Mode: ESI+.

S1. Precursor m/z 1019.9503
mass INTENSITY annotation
1019.9518 10000 precursor
369.3517 2959 C27H45+
737.6981 1273 C54H89+
95.0855 1156 C7H11+
135.1171 1000 C10H15+
697.6616 861 C51H85+
147.1168 859 C11H15+
161.1329 784 C12H17+
109.1012 758 C8H13+
689.6174 740
175.1485 634 C13H19+
149.1320 621 C11H17+
123.1165 590 C9H15+
121.1013 542 C9H13+
367.3318 483
163.1487 449 C12H19+
703.6465 436
165.1641 415 C12H21+
-> Ion formula probably C72H123O2+. Confidence 0.58. tR 72.8 min.
Possible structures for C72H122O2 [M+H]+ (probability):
  CC(C)CCCC(C)C1CCC2C3CC=C4CC(CCCCCCCCC=CCCCCCCCC(=O)OC5CCC6(C)C(=CCC7C6CCC6(C)C(C(C)CCCC(C)C)CCC76)C5)CCC4(C)C3CCC12C: 0.38
  something else: 0.62

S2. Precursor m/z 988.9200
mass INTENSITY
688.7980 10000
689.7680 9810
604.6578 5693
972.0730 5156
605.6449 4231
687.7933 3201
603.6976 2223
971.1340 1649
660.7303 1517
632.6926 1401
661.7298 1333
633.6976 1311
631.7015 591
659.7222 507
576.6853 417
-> Composition C63H120NO6+; not identified further. What was isolated is the M+2 isotope of that ion. tR 72.9 min.

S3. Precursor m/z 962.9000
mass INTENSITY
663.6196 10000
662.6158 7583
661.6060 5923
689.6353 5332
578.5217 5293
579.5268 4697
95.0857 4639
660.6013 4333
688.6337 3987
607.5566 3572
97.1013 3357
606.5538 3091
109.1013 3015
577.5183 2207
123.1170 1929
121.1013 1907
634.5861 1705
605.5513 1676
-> Small ions: 123.1170 C9H15+, 121.1013 C9H13+, 109.1013 C8H13+, 97.1013 C7H13+, 95.0857 C7H11+. tR 72.9 min.

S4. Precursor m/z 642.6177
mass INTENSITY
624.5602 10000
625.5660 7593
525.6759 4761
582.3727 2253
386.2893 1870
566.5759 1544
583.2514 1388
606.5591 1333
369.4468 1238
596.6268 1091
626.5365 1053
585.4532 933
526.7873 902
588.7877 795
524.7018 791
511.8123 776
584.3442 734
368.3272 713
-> Ion formula probably C43H80NO2+. tR 73.0 min.

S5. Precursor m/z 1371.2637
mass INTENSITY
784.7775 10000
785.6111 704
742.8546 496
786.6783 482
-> Ion formula probably C94H164NO4+. Another ion of the same compound would help confirm this. Much of the strong signal is not assigned to this ion. tR 73.0 min.

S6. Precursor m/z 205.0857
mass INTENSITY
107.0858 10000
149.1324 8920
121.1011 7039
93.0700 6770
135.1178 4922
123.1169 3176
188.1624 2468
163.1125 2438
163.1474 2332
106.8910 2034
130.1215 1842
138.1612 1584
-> Ion formula probably C12H13O3+. The call may need more than this one scan. tR 73.1 min.

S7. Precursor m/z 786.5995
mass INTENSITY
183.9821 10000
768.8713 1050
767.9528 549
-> Ion formula probably C44H85NO8P+. Much of the strong signal is not assigned to this ion. tR 73.1 min.

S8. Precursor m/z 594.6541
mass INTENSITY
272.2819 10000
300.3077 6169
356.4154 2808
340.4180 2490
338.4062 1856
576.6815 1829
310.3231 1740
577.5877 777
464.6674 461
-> Composition C40H84NO+; not identified further. This scan alone may not settle the call. Much of the strong signal is not assigned to this ion. tR 73.1 min.

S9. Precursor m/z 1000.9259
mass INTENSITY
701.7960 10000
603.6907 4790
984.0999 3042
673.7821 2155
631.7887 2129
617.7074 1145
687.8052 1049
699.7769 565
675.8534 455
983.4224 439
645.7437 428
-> Ion formula probably C64H122NO6+. tR 73.2 min.

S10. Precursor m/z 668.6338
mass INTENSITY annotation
369.4083 10000 C25H53O+
650.8120 3381
608.7220 1113
610.5441 802
580.6667 676
592.7577 643
599.0580 587
611.5710 586
551.0626 552
652.1684 492
472.7094 456
381.4488 452
295.3579 435
590.7331 429
565.2202 424
371.3891 417 C24H51O2+
-> Ion formula probably C45H82NO2+. Confidence 0.68. tR 73.2 min.

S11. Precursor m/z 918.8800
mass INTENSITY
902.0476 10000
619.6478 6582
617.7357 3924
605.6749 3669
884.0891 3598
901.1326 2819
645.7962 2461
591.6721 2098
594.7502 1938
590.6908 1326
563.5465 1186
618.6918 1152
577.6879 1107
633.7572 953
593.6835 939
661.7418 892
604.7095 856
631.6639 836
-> Ion formula probably C59H116NO5+. This scan alone may not settle the call. tR 73.2 min.

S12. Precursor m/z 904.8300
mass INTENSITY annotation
605.6488 10000
603.6488 5259
887.9550 1875
604.6946 1512
577.6174 1404
631.6591 1178
579.6475 406 C40H83O+
-> Ion formula probably C57H110NO6+. This scan alone may not settle the call. Confidence 0.73. tR 73.3 min.

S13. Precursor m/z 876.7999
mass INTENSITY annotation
577.6296 10000 C40H81O+
603.6558 4297
859.9445 1747
605.6417 692
575.6432 540
576.8220 448
-> Ion formula probably C55H106NO6+. tR 73.3 min.

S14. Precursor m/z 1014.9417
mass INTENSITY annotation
715.7666 10000 C50H99O+
603.6298 4666
998.0681 3420
687.7411 2600 C48H95O+
631.6796 2455 C44H87O+
659.6888 1022
713.7650 544
-> Ion formula probably C65H124NO6+. Confidence 0.87. tR 73.3 min.

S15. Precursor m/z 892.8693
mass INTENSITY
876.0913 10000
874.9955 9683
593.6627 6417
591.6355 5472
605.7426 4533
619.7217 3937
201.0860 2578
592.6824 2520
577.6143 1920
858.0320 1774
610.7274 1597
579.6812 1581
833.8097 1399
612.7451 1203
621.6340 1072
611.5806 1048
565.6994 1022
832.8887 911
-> Ion formula probably C57H114NO5+. tR 73.4 min.

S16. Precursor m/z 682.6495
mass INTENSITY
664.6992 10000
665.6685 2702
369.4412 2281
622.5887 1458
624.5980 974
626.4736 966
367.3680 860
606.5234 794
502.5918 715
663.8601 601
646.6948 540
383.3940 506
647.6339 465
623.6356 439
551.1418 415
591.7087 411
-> Likely inorganic or metal-containing ion. Confidence 0.65. tR 73.4 min.

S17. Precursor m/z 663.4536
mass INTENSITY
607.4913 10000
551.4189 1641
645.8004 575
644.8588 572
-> Composition C42H64O4P+; not identified further. This scan alone may not settle the call. tR 73.4 min.

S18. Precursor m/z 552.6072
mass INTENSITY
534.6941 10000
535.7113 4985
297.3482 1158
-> Ion formula probably C37H78NO+. tR 73.4 min.

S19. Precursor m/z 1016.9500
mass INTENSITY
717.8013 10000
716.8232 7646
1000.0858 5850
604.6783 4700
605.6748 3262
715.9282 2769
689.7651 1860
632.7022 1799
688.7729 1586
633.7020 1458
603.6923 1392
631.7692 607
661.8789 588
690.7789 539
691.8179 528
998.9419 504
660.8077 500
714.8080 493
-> Ion formula probably C65H124NO6+. What was isolated is the M+2 isotope of that ion. tR 73.4 min.

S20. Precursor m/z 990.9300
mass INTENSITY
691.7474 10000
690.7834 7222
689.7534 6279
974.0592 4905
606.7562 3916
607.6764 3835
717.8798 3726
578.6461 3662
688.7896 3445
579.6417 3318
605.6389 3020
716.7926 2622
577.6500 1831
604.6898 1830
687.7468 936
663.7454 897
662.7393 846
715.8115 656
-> Ion formula probably C63H122NO6+. What was isolated is the M+2 isotope of that ion. tR 73.5 min.

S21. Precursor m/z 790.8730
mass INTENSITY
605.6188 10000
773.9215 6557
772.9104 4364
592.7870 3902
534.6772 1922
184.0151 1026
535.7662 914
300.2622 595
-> Ion formula probably C54H112NO+. This scan alone may not settle the call. tR 73.5 min.

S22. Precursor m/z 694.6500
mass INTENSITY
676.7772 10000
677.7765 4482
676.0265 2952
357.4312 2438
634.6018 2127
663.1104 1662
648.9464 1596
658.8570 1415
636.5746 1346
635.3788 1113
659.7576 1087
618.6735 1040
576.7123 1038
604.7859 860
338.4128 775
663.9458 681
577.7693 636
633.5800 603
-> Ion formula probably C47H84NO2+. This scan alone may not settle the call. tR 73.5 min.

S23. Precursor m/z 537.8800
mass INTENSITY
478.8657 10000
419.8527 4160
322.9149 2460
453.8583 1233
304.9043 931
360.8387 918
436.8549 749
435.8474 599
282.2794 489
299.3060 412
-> Likely inorganic or metal-containing ion. Confidence 0.80. tR 73.5 min.

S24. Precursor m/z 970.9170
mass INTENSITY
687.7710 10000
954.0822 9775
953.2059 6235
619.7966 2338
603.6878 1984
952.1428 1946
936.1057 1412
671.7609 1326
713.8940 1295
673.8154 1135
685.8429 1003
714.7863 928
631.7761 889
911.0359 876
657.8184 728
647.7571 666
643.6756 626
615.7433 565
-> Ion formula probably C63H120NO5+. tR 73.5 min.

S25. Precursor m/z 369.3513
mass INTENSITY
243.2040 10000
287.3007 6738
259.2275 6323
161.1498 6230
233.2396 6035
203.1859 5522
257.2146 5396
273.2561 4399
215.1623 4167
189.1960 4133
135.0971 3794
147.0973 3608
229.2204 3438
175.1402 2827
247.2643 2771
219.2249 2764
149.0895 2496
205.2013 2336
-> Composition C27H45+; not identified further. This scan alone may not settle the call. Much of the strong signal is not assigned to this ion. tR 73.6 min.

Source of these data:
Source: Homo sapiens
Acquired on: LTQ Orbitrap Velos
Study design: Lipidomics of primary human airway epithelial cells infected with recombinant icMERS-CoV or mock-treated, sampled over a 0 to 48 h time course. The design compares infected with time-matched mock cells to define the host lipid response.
Preparation in this study: MPLEx chloroform/methanol extraction of cells; lipid (organic) phase dried and analysed by reversed-phase LC-MS/MS on LTQ Orbitrap Velos, positive mode, HSS T3 column.
Extract: MPLEx chloroform/methanol, lipid phase
Time: 36 h
Material: primary human airway epithelial cells
Method: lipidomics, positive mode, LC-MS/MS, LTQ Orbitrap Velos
Treatment: icMERS-CoV infection
Dataset: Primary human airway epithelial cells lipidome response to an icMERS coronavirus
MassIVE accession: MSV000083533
